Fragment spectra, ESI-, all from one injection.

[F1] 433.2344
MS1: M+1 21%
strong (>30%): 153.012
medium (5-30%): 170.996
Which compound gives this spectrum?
Tentatively the lipid LPA 18:2 (C21H39O7P, [M-H]-). This scan alone may not settle the call. Retention 1937 s. Energy setting: 35.

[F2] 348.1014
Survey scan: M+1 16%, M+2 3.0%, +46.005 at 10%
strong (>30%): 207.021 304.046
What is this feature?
Best ion formula, uncertain: C16H18N3O4S-. This scan alone may not settle the call. Much of the strong signal is not assigned to this ion. Retention 1943 s. Energy setting: 35.

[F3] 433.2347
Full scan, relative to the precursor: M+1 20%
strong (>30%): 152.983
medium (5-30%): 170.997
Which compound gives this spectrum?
Best ion formula, uncertain: C21H38O7P-. This scan alone may not settle the call. Retention 1942 s. Energy setting: 35.

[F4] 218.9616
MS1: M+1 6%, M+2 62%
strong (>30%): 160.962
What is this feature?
Composition C8H5Cl2O3-; not identified further. Much of the strong signal is not assigned to this ion. Retention 1938 s. Energy setting: 35.

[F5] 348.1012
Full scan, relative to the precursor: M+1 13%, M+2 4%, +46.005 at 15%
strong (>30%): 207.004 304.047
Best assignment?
Best ion formula, uncertain: C16H18N3O4S-. This scan alone may not settle the call. Much of the strong signal is not assigned to this ion. Retention 1938 s. Energy setting: 35.

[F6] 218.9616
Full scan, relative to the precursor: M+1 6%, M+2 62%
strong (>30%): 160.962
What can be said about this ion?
Composition C8H5Cl2O3-; not identified further. Much of the strong signal is not assigned to this ion. Retention 1945 s. Energy setting: 35.

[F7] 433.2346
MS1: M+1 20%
strong (>30%): 152.997 [C3H6O5P-]
medium (5-30%): 171.066 [C8H11O4-]
Which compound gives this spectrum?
Probably LPA 18:2, C21H39O7P, as [M-H]-. Retention 1944 s. Energy setting: 35.

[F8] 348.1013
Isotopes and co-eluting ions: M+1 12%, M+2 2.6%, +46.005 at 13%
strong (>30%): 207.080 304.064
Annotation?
Best ion formula, uncertain: C16H18N3O4S-. This scan alone may not settle the call. Retention 1940 s. Energy setting: 35.

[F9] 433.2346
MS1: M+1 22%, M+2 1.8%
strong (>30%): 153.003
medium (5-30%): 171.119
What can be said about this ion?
Best ion formula, uncertain: C21H38O7P-. This scan alone may not settle the call. Retention 1939 s. Energy setting: 35.

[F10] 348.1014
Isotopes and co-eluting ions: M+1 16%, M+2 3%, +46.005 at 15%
strong (>30%): 207.039 [C9H7N2O4-] 304.050
What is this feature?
[M-H]- of C16H19N3O4S; a weak lead is Ampicillin, CC1(C)SC2C(NC(=O)C(N)c3ccccc3)C(=O)N2C1C(=O)O or something close to it. This scan alone may not settle the call. Retention 1941 s. Energy setting: 35.
Chance of each structure for C16H19N3O4S [M-H]-: Ampicillin, CC1(C)SC2C(NC(=O)C(N)c3ccccc3)C(=O)N2C1C(=O)O 68%; Penicillin T, CC1(C)SC2C(NC(=O)Cc3ccc(N)cc3)C(=O)N2C1C(=O)O 3%; other 29%

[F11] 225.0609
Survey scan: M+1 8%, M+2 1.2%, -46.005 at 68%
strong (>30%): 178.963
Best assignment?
Best ion formula, uncertain: C7H13O8-. Much of the strong signal is not assigned to this ion. Retention 1939 s. Energy setting: 35.

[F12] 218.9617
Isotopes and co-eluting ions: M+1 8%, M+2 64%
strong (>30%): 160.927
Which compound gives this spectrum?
Best ion formula, uncertain: C8H5Cl2O3-. Much of the strong signal is not assigned to this ion. Retention 1943 s. Energy setting: 35.

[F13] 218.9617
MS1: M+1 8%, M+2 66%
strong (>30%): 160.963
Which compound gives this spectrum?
Tentatively 2,4-Dichlorophenoxyacetic acid, O=C(O)COc1ccc(Cl)cc1Cl (C8H6Cl2O3, [M-H]-). Much of the strong signal is not assigned to this ion. Retention 1940 s. Energy setting: 35.

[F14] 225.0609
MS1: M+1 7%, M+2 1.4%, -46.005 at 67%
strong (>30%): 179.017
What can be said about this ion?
Best ion formula, uncertain: C7H13O8-. Much of the strong signal is not assigned to this ion. Retention 1937 s. Energy setting: 35.

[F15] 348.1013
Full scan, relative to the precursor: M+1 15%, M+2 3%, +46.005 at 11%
strong (>30%): 207.060 [C10H11N2OS-] 304.039 [C13H10N3O4S-]
What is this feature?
[M-H]- of C16H19N3O4S; a weak lead is Ampicillin, CC1(C)SC2C(NC(=O)C(N)c3ccccc3)C(=O)N2C1C(=O)O or something close to it. Retention 1945 s. Energy setting: 35.
Chance of each structure for C16H19N3O4S [M-H]-: Ampicillin, CC1(C)SC2C(NC(=O)C(N)c3ccccc3)C(=O)N2C1C(=O)O 32%; Penicillin T, CC1(C)SC2C(NC(=O)Cc3ccc(N)cc3)C(=O)N2C1C(=O)O 5%; other 63%

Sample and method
Listed for the study as a whole: Jatropha curcas, blank sample
Acquired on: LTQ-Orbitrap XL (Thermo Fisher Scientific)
Sample: isolate: KDRI2022_SE15_JC0002; organism: Jatropha curcas; dev stage: stage 2
Title: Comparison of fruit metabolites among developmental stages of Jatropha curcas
